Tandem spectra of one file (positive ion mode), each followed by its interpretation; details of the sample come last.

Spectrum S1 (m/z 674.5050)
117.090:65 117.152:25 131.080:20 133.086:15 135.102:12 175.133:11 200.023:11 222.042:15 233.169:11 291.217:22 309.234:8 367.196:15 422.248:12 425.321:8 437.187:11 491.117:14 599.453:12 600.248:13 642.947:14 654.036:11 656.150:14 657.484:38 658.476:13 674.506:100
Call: Ion formula C33H72NO12+; adduct and structure open. A better scan would help confirm this. tR 5.3 min.

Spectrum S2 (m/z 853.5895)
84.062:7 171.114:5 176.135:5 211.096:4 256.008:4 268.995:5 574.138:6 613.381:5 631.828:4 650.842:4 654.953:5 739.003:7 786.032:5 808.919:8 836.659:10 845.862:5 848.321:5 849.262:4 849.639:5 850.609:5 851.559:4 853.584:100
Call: Ion formula probably C42H86NaO15+. This ion alone may not settle the call. tR 6.0 min.

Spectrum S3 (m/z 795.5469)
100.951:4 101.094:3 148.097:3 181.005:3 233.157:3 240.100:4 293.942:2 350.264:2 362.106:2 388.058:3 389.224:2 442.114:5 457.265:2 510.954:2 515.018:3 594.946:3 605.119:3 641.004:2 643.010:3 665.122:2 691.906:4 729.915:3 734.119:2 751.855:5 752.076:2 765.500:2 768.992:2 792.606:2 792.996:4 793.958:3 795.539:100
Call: Ion formula probably C39H80NaO14+. This ion alone may not settle the call. tR 5.8 min.

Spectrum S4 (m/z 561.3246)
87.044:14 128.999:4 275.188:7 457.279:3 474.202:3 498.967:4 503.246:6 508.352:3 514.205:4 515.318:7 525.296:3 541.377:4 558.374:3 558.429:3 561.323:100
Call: Ion formula C26H50NaO11+; adduct and structure open. A better scan would help confirm this. tR 5.7 min.

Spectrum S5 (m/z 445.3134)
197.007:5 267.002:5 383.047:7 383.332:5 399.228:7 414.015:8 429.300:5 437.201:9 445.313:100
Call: Ion formula C22H46NaO7+; adduct and structure open. This ion alone may not settle the call. tR 5.7 min.

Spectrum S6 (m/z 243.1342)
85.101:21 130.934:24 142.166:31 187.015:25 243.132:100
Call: Ion formula probably C14H20NaO2+. A better scan would help confirm this. tR 5.7 min.

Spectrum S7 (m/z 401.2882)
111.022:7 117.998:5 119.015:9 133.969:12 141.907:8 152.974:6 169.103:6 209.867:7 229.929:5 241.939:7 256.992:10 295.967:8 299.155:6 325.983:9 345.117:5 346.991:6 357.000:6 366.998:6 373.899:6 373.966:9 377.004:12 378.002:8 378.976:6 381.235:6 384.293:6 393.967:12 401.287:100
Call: Ion formula probably C20H42NaO6+. This ion alone may not settle the call. tR 5.7 min.

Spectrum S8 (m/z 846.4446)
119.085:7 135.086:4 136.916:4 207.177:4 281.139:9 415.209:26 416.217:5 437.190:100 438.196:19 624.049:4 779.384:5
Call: Ion formula probably C48H64NO12+. This ion alone may not settle the call. Estimated probability 0.72. tR 5.2 min.
Assigned peaks: 119.085: C9H11+ | 281.139: C15H21O5+ | 415.209: C24H31O6+ | 437.190: C33H25O+

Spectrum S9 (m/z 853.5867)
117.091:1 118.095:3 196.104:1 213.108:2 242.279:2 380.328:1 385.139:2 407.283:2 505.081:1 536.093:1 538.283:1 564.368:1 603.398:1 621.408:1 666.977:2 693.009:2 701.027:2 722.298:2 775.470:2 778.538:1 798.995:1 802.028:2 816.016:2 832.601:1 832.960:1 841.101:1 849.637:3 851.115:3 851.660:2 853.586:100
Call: Ion formula probably C42H86NaO15+. This ion alone may not settle the call. tR 6.1 min.

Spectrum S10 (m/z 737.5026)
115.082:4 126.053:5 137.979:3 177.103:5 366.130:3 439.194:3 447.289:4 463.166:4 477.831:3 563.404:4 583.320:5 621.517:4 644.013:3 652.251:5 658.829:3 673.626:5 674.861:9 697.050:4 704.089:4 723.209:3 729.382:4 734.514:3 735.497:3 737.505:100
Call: Ion formula probably C36H74NaO13+. This ion alone may not settle the call. tR 5.5 min.

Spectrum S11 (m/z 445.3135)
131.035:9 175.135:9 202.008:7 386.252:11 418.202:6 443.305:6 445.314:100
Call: Ion formula C22H46NaO7+; adduct and structure open. This ion alone may not settle the call. tR 5.7 min.

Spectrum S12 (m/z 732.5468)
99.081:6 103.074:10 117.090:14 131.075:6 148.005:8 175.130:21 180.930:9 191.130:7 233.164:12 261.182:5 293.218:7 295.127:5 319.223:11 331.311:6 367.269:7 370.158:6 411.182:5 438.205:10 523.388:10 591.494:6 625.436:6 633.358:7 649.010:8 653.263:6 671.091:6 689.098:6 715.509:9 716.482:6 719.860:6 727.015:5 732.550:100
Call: Ion formula probably C36H78NO13+. A better scan would help confirm this. tR 5.6 min.

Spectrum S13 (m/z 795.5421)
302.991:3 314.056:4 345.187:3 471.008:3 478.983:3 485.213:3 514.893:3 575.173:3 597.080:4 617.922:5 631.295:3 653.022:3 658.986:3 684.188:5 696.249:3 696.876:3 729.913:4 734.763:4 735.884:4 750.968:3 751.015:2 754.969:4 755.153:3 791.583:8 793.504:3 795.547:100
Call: Ion formula probably C39H80NaO14+. This ion alone may not settle the call. tR 5.8 min.

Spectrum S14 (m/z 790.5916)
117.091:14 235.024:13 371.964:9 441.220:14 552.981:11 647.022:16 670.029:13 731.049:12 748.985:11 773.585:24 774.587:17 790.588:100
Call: Ion formula probably C39H84NO14+. A better scan would help confirm this. tR 5.8 min.

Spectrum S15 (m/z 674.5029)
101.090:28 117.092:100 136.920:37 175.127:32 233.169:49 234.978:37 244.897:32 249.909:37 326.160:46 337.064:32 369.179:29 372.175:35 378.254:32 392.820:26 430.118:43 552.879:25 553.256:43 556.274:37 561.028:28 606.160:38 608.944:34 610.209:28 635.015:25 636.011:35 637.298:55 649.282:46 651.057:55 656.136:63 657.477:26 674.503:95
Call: Ion formula C33H72NO12+; adduct and structure open. A better scan would help confirm this. Some main peaks are unassigned, so the spectrum may be mixed. tR 5.3 min.

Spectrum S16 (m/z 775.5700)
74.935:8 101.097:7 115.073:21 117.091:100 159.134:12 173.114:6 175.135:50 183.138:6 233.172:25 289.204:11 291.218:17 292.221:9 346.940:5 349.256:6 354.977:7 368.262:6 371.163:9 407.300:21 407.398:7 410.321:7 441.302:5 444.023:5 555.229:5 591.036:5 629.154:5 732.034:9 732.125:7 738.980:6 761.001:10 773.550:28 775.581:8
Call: Ion formula probably C39H81O14+. The selected precursor is its M+2 isotope peak. tR 5.8 min.

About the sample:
Organism or sample type: Homo sapiens
Acquired on: maXis
Study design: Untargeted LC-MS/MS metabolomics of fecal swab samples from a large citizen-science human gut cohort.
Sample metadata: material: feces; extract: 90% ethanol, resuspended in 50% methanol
Dataset: AmericanGut3K dataset
Repository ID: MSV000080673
